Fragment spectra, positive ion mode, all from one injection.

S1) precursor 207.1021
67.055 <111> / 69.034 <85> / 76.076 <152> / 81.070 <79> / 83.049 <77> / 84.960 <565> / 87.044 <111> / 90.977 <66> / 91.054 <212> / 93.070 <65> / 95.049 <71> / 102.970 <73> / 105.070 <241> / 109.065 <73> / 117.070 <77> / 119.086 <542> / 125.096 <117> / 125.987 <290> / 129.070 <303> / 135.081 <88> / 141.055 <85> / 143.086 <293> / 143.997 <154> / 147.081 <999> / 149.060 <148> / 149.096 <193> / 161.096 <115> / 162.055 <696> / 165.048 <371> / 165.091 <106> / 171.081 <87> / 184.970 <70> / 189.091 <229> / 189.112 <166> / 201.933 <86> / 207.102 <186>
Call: Assigned ions: 147.081 C10H11O+, 143.086 C11H11+, 129.070 C10H9+, 119.086 C9H11+. Tentative composition C12H15O3+. Estimated probability 0.76. Observed at 1.6 min.
Chance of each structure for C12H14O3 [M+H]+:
CC(=O)C=CC=CC=CC1CCC(=O)O1 (in silico) (0.08)
1,3a,4,6,7,8a,9,9a-octahydroazuleno[6,7-b]furan-2,8-dione, O=C1CC2CC3C(=O)CCC3=CCC2O1 (0.07)
3a,4,5,6,9,10-hexahydro-1H-benzo[d][1]benzofuran-2,8-dione, O=C1C=C2CCCC3OC(=O)CC23CC1 (0.03)
something else (0.82)

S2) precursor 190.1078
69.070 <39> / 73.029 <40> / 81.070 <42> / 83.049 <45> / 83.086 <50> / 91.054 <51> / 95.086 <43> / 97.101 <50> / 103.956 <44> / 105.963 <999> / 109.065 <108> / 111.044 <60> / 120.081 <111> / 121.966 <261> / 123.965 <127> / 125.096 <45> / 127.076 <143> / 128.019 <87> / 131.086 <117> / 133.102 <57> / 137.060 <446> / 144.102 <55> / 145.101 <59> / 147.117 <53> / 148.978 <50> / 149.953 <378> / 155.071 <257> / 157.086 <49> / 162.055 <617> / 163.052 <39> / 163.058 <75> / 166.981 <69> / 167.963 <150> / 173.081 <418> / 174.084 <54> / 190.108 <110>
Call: Ion C8H16NO4+, likely [M+NH4]+ of C8H12O4; structure open. Much of the strong signal is not assigned to this ion. Observed at 1.6 min.

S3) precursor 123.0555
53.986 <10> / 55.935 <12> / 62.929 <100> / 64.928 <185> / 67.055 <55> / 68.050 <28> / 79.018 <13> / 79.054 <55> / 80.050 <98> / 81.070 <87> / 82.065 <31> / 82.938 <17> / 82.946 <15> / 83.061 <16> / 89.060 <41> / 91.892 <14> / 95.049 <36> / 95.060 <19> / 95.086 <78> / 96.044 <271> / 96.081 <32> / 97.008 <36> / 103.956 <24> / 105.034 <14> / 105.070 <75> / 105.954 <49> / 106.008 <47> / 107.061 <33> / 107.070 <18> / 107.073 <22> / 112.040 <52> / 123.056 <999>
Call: Peaks explained: 96.044 C5H6NO+, 80.050 C5H6N+, 68.050 C4H6N+, 67.055 C5H7+. Ion C6H7N2O+, likely [M+H]+ of C6H6N2O; structure open. Observed at 1.6 min.

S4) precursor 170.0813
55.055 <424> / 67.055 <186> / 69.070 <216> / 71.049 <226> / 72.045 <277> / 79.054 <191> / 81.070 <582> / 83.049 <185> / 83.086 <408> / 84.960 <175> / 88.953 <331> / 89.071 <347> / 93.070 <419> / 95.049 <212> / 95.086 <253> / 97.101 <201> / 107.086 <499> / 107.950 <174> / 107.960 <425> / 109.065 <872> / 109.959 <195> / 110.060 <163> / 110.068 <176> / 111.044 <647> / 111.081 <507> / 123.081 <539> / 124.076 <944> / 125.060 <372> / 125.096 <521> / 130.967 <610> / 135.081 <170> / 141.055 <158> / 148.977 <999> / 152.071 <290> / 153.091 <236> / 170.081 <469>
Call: Tentative composition C8H12NO3+. Estimated probability 0.56. Observed at 1.7 min.

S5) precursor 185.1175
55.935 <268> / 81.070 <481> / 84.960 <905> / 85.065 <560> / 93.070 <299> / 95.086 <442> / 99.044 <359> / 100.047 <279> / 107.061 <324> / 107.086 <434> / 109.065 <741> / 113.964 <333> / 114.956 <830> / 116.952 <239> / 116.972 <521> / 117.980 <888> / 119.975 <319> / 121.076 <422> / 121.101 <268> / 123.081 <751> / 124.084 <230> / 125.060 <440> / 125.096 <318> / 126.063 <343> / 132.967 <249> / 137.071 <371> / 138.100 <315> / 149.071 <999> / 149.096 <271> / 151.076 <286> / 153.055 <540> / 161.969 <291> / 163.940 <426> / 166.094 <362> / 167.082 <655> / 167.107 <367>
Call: Peaks explained: 125.060 C7H9O2+, 123.081 C8H11O+, 109.065 C7H9O+, 95.086 C7H11+, 85.065 C5H9O+, 81.070 C6H9+. Tentative composition C10H17O3+. Much of the strong signal is not assigned to this ion. Observed at 1.7 min.

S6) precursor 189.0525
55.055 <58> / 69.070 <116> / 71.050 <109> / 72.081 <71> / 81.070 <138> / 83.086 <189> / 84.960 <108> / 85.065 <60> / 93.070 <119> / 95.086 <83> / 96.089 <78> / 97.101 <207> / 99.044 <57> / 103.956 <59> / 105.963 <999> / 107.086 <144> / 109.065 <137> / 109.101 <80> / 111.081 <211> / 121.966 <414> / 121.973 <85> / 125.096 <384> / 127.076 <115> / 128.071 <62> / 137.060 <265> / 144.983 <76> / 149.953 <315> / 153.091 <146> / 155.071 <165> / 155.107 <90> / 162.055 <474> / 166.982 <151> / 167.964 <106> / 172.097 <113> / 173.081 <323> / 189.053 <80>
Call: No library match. No confident formula. Low-mass fragments fit 109.065 C7H9O+, 93.070 C7H9+, 81.070 C6H9+, 71.050 C4H7O+, 69.070 C5H9+. Observed at 1.8 min.

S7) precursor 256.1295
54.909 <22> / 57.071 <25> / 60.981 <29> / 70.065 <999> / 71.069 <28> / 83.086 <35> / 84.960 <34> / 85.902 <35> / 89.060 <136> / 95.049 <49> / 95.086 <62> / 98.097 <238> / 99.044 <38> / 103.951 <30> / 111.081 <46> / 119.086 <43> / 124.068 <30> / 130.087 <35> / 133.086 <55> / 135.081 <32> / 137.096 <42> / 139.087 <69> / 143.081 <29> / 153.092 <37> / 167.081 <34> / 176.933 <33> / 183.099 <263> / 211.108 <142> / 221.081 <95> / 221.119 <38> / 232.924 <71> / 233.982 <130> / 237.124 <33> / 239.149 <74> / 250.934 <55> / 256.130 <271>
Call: Main product ions: 211.108 C10H15N2O3+, 98.097 C6H12N+, 89.060 C4H9O2+, 70.065 C4H8N+. Tentative composition C11H18N3O4+. Estimated probability 0.66. Observed at 1.8 min.

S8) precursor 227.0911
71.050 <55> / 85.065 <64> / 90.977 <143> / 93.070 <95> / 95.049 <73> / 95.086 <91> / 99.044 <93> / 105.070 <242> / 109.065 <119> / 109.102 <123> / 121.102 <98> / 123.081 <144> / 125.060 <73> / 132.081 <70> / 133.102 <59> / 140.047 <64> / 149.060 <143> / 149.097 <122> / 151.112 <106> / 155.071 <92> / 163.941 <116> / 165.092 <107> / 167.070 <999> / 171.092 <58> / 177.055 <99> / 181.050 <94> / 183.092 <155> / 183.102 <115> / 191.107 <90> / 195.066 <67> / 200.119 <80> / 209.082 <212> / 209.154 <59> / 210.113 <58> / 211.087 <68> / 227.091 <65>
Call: Ion C11H15O5+, likely [M+H]+ of C11H14O5; structure open. A better scan would help confirm this. Estimated probability 0.89. Observed at 1.8 min.

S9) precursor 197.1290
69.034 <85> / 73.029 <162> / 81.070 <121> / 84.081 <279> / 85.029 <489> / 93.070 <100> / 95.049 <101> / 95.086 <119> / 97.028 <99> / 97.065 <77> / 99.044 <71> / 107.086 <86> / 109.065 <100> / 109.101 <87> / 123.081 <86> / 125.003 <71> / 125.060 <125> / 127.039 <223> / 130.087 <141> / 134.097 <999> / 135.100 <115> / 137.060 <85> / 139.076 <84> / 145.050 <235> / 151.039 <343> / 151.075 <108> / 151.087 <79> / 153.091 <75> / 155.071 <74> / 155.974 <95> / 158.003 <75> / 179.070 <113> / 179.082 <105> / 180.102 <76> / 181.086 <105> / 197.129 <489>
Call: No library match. No confident formula. Low-mass fragments fit 134.097 C9H12N+, 130.087 C6H12NO2+, 85.029 C4H5O2+, 84.081 C5H10N+, 73.029 C3H5O2+. Observed at 1.9 min.

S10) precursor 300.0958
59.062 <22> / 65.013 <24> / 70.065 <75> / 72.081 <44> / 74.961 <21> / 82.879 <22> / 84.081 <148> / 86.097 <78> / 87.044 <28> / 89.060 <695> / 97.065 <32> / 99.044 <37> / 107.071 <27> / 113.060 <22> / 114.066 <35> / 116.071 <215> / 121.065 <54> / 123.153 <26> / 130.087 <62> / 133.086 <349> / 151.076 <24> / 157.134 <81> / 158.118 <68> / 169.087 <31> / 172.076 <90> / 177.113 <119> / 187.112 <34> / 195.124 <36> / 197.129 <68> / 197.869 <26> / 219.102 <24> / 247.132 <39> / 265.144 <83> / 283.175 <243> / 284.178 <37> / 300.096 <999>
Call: Ion C13H15N3NaO4+, likely [M+Na]+ of C13H15N3O4; structure open. This ion alone may not settle the call. Estimated probability 0.81. Observed at 1.9 min.

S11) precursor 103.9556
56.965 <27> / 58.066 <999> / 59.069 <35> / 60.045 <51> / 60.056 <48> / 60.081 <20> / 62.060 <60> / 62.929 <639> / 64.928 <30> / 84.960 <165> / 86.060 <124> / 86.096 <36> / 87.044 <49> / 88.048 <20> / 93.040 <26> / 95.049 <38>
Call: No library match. No confident formula. Observed at 2.0 min.

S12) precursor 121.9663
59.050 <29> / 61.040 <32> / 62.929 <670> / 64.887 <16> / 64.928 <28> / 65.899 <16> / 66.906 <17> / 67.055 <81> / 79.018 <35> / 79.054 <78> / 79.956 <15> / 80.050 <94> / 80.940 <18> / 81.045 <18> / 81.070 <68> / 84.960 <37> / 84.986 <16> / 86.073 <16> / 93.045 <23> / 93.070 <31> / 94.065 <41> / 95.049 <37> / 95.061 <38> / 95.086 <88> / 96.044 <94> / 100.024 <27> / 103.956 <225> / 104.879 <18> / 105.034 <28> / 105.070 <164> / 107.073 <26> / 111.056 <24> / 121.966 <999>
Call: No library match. No confident formula. Mass differences fit H2O to 103.956. Observed at 2.0 min.

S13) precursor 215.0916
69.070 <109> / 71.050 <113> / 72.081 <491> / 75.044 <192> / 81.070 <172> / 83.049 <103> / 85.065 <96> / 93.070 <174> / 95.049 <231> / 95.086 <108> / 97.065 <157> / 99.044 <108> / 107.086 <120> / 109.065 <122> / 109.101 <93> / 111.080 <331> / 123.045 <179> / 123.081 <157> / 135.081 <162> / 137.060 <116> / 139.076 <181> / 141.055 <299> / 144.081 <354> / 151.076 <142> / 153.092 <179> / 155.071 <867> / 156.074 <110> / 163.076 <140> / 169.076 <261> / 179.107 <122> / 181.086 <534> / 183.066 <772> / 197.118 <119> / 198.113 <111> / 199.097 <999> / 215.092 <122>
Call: Fragments: 183.066 C9H11O4+, 155.071 C8H11O3+. Ion C10H15O5+, likely [M+H]+ of C10H14O5; structure open. Estimated probability 0.95. Observed at 2.1 min.

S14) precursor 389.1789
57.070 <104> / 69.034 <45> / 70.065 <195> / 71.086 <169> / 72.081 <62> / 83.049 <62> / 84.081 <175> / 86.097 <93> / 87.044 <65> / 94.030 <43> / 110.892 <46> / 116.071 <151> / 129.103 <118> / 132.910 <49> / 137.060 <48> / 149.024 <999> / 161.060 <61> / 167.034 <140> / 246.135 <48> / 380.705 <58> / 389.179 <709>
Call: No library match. No confident formula. Low-mass fragments fit 129.103 C6H13N2O+, 116.071 C5H10NO2+, 84.081 C5H10N+, 71.086 C5H11+, 70.065 C4H8N+. Observed at 2.1 min.

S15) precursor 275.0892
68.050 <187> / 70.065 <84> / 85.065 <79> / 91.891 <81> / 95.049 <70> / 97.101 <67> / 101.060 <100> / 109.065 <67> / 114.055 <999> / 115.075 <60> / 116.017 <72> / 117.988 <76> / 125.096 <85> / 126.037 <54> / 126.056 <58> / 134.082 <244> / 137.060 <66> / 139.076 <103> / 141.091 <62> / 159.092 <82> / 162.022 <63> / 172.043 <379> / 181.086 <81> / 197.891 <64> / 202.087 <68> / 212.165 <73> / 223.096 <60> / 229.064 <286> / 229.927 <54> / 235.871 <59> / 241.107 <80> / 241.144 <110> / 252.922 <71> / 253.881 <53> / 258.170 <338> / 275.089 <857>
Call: Composition C13H16NaO5+; not identified further. This ion alone may not settle the call. Much of the strong signal is not assigned to this ion. Observed at 2.2 min.

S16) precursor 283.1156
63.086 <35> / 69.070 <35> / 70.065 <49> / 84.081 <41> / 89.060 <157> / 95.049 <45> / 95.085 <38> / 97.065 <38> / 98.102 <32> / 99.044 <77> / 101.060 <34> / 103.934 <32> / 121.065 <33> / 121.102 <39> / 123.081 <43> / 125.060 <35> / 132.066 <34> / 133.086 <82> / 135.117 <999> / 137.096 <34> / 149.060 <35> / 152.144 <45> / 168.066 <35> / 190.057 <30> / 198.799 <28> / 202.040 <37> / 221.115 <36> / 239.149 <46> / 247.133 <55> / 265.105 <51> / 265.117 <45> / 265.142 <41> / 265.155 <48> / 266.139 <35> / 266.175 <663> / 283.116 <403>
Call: Tentative composition C12H20NaO6+. A better scan would help confirm this. Estimated probability 0.81. Observed at 2.2 min.

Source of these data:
Organism or sample type: Homo sapiens
Instrument: Q Exactive
Study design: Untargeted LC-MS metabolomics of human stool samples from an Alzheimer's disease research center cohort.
Run details: material: stool
Data set: U19 Stanford ADRC Samples
Keywords: metabolomics, stool samples
